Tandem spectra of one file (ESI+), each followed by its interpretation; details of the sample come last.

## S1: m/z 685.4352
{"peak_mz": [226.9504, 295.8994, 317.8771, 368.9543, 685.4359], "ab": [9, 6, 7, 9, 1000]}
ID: Best ion formula, uncertain: C42H63NaO4P+. This ion alone may not settle the call. It comes off at 705 s.

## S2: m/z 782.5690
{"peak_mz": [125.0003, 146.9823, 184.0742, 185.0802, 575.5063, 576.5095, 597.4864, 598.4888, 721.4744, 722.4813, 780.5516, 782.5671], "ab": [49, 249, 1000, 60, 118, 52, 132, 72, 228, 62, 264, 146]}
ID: Best ion formula, uncertain: C44H81NO8P+. Class: Glycerophospholipids. It comes off at 620 s.
Peaks:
125.0003 C2H6O4P+
184.0742 C5H15NO4P+
575.5063 C37H67O4+
598.4888 C38H64NO4+
782.5671 C44H81NO8P+ (precursor)

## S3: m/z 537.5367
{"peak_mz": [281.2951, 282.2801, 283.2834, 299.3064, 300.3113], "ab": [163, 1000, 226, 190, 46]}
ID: [M+H]+ of C34H68N2O2; a weak lead is N-[2-(hexadecanoylamino)ethyl]hexadecanamide, CCCCCCCCCCCCCCCC(=O)NCCNC(=O)CCCCCCCCCCCCCCC or something close to it. Class: Fatty Acyls. It comes off at 718 s.
Possible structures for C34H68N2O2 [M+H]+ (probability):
0.68 N-[2-(hexadecanoylamino)ethyl]hexadecanamide, CCCCCCCCCCCCCCCC(=O)NCCNC(=O)CCCCCCCCCCCCCCC
0.32 other
Peaks:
281.2951 C18H37N2+
282.2801 C18H36NO+
299.3064 C18H39N2O+

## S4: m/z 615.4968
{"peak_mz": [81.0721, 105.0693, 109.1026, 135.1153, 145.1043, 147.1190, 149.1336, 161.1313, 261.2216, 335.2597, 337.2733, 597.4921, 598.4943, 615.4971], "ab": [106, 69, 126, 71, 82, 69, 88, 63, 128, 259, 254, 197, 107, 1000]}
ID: Best ion formula, uncertain: C39H67O5+. It comes off at 626 s.
Peaks:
105.0693 C8H9+
109.1026 C8H13+
149.1336 C11H17+
261.2216 C18H29O+
335.2597 C21H35O3+
337.2733 C21H37O3+
597.4921 C39H65O4+ (H2O lost)
615.4971 C39H67O5+ (precursor)

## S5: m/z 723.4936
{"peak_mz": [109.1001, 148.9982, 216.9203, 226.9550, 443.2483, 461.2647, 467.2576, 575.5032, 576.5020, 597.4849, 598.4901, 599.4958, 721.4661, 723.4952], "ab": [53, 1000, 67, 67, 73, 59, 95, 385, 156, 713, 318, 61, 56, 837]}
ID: [M+Na]+ of C39H73O8P; a weak lead is CCCCCC=CCC=CCCCCCCCC(=O)OCC(COP(=O)(O)OCC)OC(=O)CCCCCCCCCCCCCCC or something close to it. Class: Glycerophospholipids. It comes off at 748 s.
Possible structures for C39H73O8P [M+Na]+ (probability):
0.30 1-palmitoyl-2-linoleoyl-glycero-3-phosphoethanol, CCCCCC=CCC=CCCCCCCCC(=O)OC(COC(=O)CCCCCCCCCCCCCCC)COP(=O)(O)OCC
0.20 CCCCCC=CCC=CCCCCCCCC(=O)OCC(COP(=O)(O)OCC)OC(=O)CCCCCCCCCCCCCCC
0.04 CCCCCC=CCC=CCCCCCCCC(=O)OC(COC(=O)C(C)CCCCCCCCCCCCC)COP(=O)(O)OCC
0.46 other
Peaks:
148.9982 C2H7NaO4P+
467.2576 C23H41NaO6P+
723.4952 C39H73NaO8P+ (precursor)

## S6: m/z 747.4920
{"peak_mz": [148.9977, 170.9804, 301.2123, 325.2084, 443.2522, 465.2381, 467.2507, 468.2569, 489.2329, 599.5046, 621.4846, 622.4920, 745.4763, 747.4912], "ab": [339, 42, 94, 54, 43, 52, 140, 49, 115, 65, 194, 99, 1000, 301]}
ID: Ion formula C41H73NaO8P+; adduct and structure open. It comes off at 787 s.

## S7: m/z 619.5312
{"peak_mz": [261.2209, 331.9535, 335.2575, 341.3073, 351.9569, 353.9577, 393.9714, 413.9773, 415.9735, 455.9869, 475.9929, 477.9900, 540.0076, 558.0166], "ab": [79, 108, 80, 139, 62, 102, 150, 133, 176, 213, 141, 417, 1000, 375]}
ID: Best ion formula, uncertain: C39H71O5+. Much of the strong signal is not assigned to this ion. It comes off at 643 s.

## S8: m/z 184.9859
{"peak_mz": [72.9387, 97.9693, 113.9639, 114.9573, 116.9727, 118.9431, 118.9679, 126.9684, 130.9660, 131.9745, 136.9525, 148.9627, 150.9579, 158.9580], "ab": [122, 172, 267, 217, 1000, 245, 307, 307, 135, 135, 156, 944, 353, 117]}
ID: Likely inorganic or metal-containing ion. It comes off at 796 s.

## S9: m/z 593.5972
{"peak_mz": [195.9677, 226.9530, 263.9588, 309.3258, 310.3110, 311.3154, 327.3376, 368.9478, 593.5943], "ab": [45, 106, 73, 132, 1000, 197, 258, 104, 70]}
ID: [M+H]+ of C38H76N2O2; a weak lead is CCCCCCCCCCCCCCCCCC(=O)NCCNC(=O)CCCCCCCCCCCCCCCCC or something close to it. A better scan would help confirm this. It comes off at 714 s.
Possible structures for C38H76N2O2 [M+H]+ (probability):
0.70 CCCCCCCCCCCCCCCCCC(=O)NCCNC(=O)CCCCCCCCCCCCCCCCC
0.30 other
Peaks:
309.3258 C20H41N2+
310.3110 C20H40NO+
327.3376 C20H43N2O+
593.5943 C38H77N2O2+ (precursor)

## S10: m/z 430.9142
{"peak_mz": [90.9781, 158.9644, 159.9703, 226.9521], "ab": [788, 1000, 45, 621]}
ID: Likely inorganic or metal-containing ion. It comes off at 790 s.

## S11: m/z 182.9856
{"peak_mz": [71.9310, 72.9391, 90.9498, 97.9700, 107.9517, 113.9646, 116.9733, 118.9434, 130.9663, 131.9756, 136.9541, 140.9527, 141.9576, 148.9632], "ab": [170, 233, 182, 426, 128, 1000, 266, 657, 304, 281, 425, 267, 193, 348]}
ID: Likely inorganic or metal-containing ion. It comes off at 800 s.

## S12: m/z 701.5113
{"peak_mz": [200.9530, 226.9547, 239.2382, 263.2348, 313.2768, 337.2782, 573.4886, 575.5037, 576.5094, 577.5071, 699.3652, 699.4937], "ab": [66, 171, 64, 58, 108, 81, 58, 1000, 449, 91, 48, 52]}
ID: [M+H]+ of C39H73O8P; a weak lead is 1-palmitoyl-2-linoleoyl-glycero-3-phosphoethanol, CCCCCC=CCC=CCCCCCCCC(=O)OC(COC(=O)CCCCCCCCCCCCCCC)COP(=O)(O)OCC or something close to it. Class: Glycerophospholipids. It comes off at 786 s.
Possible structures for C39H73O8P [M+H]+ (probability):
0.55 1-palmitoyl-2-linoleoyl-glycero-3-phosphoethanol, CCCCCC=CCC=CCCCCCCCC(=O)OC(COC(=O)CCCCCCCCCCCCCCC)COP(=O)(O)OCC
0.08 CCCCCC=CCC=CCCCCCCCC(=O)OCC(COP(=O)(O)OCC)OC(=O)CCCCCCCCCCCCCCC
0.04 CCCCCCCC=CCCCCCCCC(=O)OCC(COP(=O)(O)OCC)OC(=O)CCCCCCCC=CCCCCCCC
0.03 CCCCCC=CCC=CCCCCCCCC(=O)OC(COC(=O)C(C)CCCCCCCCCCCCC)COP(=O)(O)OCC
0.30 other
Peaks:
239.2382 C16H31O+
313.2768 C19H37O3+
337.2782 C21H37O3+
573.4886 C37H65O4+
575.5037 C37H67O4+

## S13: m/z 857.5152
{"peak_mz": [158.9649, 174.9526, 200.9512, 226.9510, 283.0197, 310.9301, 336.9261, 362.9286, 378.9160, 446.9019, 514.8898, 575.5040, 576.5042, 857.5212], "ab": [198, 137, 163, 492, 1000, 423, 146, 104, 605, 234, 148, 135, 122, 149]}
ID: Ion formula C43H79NaO13P+; adduct and structure open. A better scan would help confirm this. Much of the strong signal is not assigned to this ion. It comes off at 789 s.

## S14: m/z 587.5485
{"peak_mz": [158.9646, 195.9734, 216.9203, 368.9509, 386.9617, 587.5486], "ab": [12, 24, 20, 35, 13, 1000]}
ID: Ion formula C36H72N2NaO2+; adduct and structure open. This ion alone may not settle the call. It comes off at 784 s.

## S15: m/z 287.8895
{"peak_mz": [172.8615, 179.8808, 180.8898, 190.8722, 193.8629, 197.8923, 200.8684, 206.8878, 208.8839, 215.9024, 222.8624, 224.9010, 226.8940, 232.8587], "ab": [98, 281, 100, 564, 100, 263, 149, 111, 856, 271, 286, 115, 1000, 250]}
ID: Likely inorganic or metal-containing ion. It comes off at 798 s.

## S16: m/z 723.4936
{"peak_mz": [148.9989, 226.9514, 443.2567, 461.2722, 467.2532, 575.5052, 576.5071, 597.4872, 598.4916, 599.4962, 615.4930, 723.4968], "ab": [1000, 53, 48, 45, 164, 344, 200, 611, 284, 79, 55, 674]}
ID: [M+Na]+ of C39H73O8P; a weak lead is CCCCCC=CCC=CCCCCCCCC(=O)OCC(COP(=O)(O)OCC)OC(=O)CCCCCCCCCCCCCCC or something close to it. Class: Glycerophospholipids. It comes off at 779 s.
Possible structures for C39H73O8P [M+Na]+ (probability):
0.30 1-palmitoyl-2-linoleoyl-glycero-3-phosphoethanol, CCCCCC=CCC=CCCCCCCCC(=O)OC(COC(=O)CCCCCCCCCCCCCCC)COP(=O)(O)OCC
0.20 CCCCCC=CCC=CCCCCCCCC(=O)OCC(COP(=O)(O)OCC)OC(=O)CCCCCCCCCCCCCCC
0.04 CCCCCC=CCC=CCCCCCCCC(=O)OC(COC(=O)C(C)CCCCCCCCCCCCC)COP(=O)(O)OCC
0.46 other
Peaks:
148.9989 C2H7NaO4P+
461.2722 C23H42O7P+
467.2532 C23H41NaO6P+
615.4930 C37H69NaO3P+
723.4968 C39H73NaO8P+ (precursor)

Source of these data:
Source given for the study: food metagenome
Instrument: maXis
Sample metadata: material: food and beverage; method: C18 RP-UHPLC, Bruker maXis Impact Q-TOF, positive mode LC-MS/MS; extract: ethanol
Dataset: Global Foodomics dataset 3500
